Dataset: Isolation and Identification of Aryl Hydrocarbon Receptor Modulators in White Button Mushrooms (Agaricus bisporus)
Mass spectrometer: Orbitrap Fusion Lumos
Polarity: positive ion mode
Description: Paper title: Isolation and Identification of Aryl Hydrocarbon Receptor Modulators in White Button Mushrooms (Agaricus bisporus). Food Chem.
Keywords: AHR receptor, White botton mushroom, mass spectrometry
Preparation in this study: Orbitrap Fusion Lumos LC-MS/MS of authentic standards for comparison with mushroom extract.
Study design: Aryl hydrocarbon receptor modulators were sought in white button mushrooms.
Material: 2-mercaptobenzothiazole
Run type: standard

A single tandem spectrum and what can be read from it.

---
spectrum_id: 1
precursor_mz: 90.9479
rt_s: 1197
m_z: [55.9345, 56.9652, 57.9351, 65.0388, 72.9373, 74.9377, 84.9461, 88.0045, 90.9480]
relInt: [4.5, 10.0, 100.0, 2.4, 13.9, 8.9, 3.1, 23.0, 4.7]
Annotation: Likely inorganic or metal-containing ion. Estimated probability 0.80.
